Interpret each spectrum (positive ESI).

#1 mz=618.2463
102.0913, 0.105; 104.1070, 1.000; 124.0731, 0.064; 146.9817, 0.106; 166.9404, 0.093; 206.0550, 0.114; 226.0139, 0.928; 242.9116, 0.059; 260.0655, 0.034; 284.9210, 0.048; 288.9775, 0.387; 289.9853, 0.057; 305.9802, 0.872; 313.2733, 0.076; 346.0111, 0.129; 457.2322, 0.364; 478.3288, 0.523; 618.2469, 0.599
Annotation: Small ions: 104.1070 C5H14NO+, 102.0913 C5H12NO+. Formula: undetermined. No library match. Elutes at 1038 s.

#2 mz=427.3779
95.0854, 0.087 <C7H11+>; 101.0596, 0.683 <C5H9O2+>; 105.0330, 0.033; 109.1009, 0.067 <C8H13+>; 111.0440, 1.000 <C6H7O2+>; 115.0388, 0.099 <C5H7O3+>; 126.1610, 0.023; 129.0544, 0.357 <C6H9O3+>; 147.0657, 0.036; 187.0838, 0.022; 196.9709, 0.020; 261.8169, 0.021; 312.9297, 0.020; 313.2734, 0.031; 365.4035, 0.026
Annotation: Ion C26H51O4+, likely [M+H]+ of C26H50O4; structure open. Class: Fatty Acyls. Elutes at 1045 s.
Possible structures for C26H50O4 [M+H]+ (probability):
- bis(8-methylnonyl) hexanedioate, CC(C)CCCCCCCOC(=O)CCCCC(=O)OCCCCCCCC(C)C: 0.21
- didecyl hexanedioate, CCCCCCCCCCOC(=O)CCCCC(=O)OCCCCCCCCCC: 0.08
- bis(5-methyl-2-propan-2-ylhexyl) hexanedioate, CC(C)CCC(COC(=O)CCCCC(=O)OCC(CCC(C)C)C(C)C)C(C)C: 0.03
- not listed: 0.68

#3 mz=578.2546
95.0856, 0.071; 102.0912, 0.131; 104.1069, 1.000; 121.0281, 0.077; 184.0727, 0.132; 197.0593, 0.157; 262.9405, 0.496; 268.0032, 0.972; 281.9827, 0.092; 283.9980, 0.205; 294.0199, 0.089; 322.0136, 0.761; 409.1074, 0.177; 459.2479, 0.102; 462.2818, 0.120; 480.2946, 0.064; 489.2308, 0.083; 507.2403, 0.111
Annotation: Small ions: 104.1069 C5H14NO+, 102.0912 C5H12NO+, 95.0856 C7H11+. Formula: undetermined. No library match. Elutes at 1053 s.

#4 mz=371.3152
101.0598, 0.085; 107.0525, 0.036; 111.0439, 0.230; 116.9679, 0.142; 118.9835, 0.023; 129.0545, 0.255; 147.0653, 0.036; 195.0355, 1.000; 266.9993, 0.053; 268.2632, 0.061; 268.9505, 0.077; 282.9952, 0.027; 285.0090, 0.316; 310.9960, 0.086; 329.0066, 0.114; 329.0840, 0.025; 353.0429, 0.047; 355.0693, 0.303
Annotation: Ion formula C22H43O4+; adduct and structure open. Elutes at 1063 s.

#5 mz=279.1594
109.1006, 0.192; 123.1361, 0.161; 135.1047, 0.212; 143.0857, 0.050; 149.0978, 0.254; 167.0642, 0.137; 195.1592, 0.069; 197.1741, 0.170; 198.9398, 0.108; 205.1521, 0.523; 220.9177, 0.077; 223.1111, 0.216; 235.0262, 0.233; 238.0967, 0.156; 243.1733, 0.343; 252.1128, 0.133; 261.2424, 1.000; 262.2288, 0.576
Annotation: Ion formula C16H23O4+; adduct and structure open. This scan alone may not settle the call. Elutes at 1079 s.

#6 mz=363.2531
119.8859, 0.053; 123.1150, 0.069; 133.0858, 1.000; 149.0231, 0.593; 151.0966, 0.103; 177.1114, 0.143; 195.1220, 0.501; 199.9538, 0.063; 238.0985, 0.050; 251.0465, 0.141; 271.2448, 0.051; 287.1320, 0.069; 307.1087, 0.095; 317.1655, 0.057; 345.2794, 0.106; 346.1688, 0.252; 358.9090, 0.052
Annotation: Small ions: 151.0966 C6H15O4+, 133.0858 C6H13O3+. Formula: undetermined. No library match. Elutes at 1079 s.

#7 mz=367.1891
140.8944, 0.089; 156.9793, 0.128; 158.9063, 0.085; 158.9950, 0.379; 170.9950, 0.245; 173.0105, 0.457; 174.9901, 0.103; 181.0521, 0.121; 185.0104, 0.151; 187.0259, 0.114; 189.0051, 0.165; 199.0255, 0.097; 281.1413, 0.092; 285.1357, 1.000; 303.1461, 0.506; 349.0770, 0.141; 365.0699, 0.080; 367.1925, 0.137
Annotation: Formula: undetermined. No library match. Elutes at 1092 s.

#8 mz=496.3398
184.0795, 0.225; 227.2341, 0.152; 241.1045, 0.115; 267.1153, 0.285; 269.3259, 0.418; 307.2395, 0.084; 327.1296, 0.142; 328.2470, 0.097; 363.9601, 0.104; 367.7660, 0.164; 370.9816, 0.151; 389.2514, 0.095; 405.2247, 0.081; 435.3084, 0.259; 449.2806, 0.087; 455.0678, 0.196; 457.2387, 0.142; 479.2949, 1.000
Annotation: Tentative composition C24H51NO7P+. Some main peaks are unassigned, so the spectrum may be mixed. Elutes at 1098 s.

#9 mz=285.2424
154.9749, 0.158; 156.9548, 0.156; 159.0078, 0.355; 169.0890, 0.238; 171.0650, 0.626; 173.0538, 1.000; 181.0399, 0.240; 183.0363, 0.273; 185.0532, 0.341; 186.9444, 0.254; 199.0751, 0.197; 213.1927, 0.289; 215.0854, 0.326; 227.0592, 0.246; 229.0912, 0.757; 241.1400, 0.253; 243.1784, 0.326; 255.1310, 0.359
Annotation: Ion formula C17H33O3+; adduct and structure open. This scan alone may not settle the call. Some main peaks are unassigned, so the spectrum may be mixed. Elutes at 1099 s.

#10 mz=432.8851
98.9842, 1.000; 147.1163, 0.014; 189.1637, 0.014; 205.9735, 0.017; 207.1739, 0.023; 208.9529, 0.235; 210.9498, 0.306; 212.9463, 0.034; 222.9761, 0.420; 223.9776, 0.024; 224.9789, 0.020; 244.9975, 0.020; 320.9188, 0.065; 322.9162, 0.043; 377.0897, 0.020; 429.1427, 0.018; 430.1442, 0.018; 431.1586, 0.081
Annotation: Reads as inorganic or metal-containing ion. Elutes at 1099 s.

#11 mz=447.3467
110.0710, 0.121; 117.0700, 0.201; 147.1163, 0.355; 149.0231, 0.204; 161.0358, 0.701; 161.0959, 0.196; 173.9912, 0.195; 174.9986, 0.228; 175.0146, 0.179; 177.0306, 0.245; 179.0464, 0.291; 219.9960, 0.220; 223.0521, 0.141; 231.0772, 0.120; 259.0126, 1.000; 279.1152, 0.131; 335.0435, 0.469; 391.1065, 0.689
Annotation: Small ions: 147.1163 C11H15+, 117.0700 C9H9+, 110.0710 C5H8N3+. Formula: undetermined. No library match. Elutes at 1100 s.

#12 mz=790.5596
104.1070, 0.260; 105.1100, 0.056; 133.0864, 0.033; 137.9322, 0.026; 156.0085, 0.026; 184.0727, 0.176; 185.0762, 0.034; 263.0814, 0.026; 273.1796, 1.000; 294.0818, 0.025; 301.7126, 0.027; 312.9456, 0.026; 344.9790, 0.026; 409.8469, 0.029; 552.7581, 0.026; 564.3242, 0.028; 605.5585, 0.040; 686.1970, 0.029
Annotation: Tentative composition C42H81NO10P+. Some main peaks are unassigned, so the spectrum may be mixed. Elutes at 1113 s.

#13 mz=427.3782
95.0855, 0.068 <C7H11+>; 101.0597, 0.667 <C5H9O2+>; 109.1011, 0.043 <C8H13+>; 111.0439, 1.000 <C6H7O2+>; 115.0392, 0.042 <C5H7O3+>; 128.0706, 0.029; 129.0544, 0.343 <C6H9O3+>; 147.0656, 0.039; 147.1116, 0.034; 200.9260, 0.029; 291.7244, 0.025; 301.1416, 0.027; 329.1716, 0.039; 349.0803, 0.045; 354.3589, 0.024; 367.0877, 0.504; 368.0906, 0.040; 385.1006, 0.042
Annotation: Ion C26H51O4+, likely [M+H]+ of C26H50O4; structure open. Class: Fatty Acyls. Elutes at 1116 s.
Possible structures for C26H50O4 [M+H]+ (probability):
- bis(8-methylnonyl) hexanedioate, CC(C)CCCCCCCOC(=O)CCCCC(=O)OCCCCCCCC(C)C: 0.21
- didecyl hexanedioate, CCCCCCCCCCOC(=O)CCCCC(=O)OCCCCCCCCCC: 0.08
- bis(5-methyl-2-propan-2-ylhexyl) hexanedioate, CC(C)CCC(COC(=O)CCCCC(=O)OCC(CCC(C)C)C(C)C)C(C)C: 0.03
- not listed: 0.68

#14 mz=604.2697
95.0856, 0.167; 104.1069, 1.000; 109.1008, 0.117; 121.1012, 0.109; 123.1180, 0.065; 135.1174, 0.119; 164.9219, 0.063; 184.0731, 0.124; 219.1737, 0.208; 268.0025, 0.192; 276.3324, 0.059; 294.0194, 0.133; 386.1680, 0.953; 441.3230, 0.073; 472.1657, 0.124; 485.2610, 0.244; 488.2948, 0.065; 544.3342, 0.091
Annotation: Small ions: 135.1174 C10H15+, 121.1012 C9H13+, 109.1008 C8H13+, 104.1069 C5H14NO+, 95.0856 C7H11+. Formula: undetermined. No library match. Elutes at 1118 s.

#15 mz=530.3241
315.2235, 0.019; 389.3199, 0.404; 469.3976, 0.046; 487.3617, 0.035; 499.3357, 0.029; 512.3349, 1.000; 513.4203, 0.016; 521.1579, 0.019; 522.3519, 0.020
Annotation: Ion formula C27H49NO7P+; adduct and structure open. This scan alone may not settle the call. Some main peaks are unassigned, so the spectrum may be mixed. Elutes at 1121 s.

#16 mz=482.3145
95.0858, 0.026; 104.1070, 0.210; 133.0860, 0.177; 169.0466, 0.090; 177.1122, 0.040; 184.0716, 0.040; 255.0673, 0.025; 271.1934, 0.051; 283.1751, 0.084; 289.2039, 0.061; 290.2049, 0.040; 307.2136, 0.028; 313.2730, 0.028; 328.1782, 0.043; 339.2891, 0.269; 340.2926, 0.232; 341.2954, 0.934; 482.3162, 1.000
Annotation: Neutral losses: C2H8NO4P to 341.2954. Small ions: 133.0860 C6H13O3+, 104.1070 C5H14NO+. Formula: undetermined. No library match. Elutes at 1122 s.

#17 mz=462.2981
95.0857, 0.116 <C7H11+>; 98.9840, 0.167 <H4O4P+>; 109.1012, 0.099 <C8H13+>; 121.1011, 0.105 <C9H13+>; 124.9377, 0.222; 135.1175, 0.068 <C10H15+>; 149.1332, 0.064 <C11H17+>; 155.0103, 1.000 <C3H8O5P+>; 169.1713, 0.048; 180.9638, 0.044; 247.2398, 0.087; 250.9941, 0.069; 265.2527, 0.120 <C18H33O+>; 290.2845, 0.258 <C20H36N+>; 308.2945, 0.793 <C20H38NO+>; 364.3182, 0.083; 388.2592, 0.053 <C20H39NO4P+ loss of C3H6O2>; 462.2969, 0.318 <C23H45NO6P+ (precursor)>
Annotation: Tentative composition C23H45NO6P+. This ion alone may not settle the call. Elutes at 1124 s.

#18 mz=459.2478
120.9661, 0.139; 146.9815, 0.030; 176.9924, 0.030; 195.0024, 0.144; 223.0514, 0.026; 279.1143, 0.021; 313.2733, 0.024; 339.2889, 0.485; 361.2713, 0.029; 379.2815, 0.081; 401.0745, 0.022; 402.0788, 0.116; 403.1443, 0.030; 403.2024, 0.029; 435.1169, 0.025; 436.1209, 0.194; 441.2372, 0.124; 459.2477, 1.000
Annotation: Tentative composition C21H41NaO7P+. Elutes at 1125 s.

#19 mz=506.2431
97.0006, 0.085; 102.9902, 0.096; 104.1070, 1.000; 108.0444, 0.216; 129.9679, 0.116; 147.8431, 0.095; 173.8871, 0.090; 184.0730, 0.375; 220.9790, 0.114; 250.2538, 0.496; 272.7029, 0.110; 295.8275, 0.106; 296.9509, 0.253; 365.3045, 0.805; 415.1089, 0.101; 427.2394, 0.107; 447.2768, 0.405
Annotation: Small ions: 108.0444 C6H6NO+, 104.1070 C5H14NO+. Formula: undetermined. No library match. Elutes at 1139 s.

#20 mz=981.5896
99.0498, 0.038; 284.3508, 0.044; 291.0690, 0.034; 339.2867, 0.075 <C19H40NaO3+>; 423.8706, 0.051; 441.2374, 0.126; 459.2474, 1.000; 482.7755, 0.044; 482.9918, 0.044; 502.2899, 0.268 <C23H46NNaO7P+>; 536.4166, 0.040; 539.1951, 0.109; 564.2339, 0.070 <C21H44NO12P2+>; 582.2420, 0.083; 595.2267, 0.196; 849.0049, 0.036; 859.4739, 0.278; 877.4653, 0.082
Annotation: Tentatively the lipid LPE 18:1 (C23H46NO7P, [2M+Na]+). This ion alone may not settle the call. Elutes at 1141 s.

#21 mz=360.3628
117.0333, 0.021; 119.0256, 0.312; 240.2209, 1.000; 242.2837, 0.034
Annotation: Ion formula C25H46N+; adduct and structure open. This scan alone may not settle the call. Elutes at 1145 s.

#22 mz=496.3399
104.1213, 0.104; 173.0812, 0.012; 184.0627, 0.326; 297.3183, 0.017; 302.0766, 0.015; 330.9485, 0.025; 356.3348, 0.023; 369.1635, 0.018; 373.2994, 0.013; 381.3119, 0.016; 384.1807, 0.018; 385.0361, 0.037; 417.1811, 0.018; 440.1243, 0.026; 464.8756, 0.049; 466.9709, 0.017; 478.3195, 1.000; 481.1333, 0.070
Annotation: Ion formula C24H51NO7P+; adduct and structure open. This scan alone may not settle the call. Some main peaks are unassigned, so the spectrum may be mixed. Elutes at 1146 s.

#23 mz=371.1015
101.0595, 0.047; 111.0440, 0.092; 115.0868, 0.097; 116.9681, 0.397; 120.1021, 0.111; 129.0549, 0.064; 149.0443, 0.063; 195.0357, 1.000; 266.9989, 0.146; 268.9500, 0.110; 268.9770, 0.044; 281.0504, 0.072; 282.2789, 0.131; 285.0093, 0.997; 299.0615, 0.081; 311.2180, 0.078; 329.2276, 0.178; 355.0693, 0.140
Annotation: Reads as siloxane background ion. This scan alone may not settle the call. Elutes at 1154 s.

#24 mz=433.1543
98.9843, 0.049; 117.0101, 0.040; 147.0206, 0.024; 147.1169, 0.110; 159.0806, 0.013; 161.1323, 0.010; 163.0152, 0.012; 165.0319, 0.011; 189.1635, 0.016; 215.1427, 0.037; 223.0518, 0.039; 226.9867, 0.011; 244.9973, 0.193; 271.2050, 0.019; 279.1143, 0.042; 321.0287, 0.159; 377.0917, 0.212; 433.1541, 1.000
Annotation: Neutral losses: C4H8 to 377.0917. Small ions: 147.1169 C11H15+. Formula: undetermined. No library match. Elutes at 1157 s.

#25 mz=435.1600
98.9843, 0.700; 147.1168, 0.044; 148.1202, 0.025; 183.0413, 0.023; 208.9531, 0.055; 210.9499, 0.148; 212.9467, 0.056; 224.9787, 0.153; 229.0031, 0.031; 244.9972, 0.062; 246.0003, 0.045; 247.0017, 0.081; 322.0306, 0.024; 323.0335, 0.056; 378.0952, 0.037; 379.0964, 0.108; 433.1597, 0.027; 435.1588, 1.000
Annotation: Neutral losses: C4H8 to 379.0964. Small ions: 147.1168 C11H15+. Formula: undetermined. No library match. Elutes at 1158 s.

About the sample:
Organism: Homo sapiens
Acquired on: LTQ Orbitrap Velos
Study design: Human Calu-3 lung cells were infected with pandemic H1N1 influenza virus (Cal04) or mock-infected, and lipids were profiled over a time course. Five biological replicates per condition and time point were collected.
Sample: strain: Calu-3; method: lipidomics LC-MS/MS, positive mode, C18 column, LTQ Orbitrap Velos; extract: MPLEx chloroform/methanol, organic phase (lipids); material: cultured lung cells, lipid extract; treatment: pandemic H1N1 influenza virus (Cal04); time: 7 h
Data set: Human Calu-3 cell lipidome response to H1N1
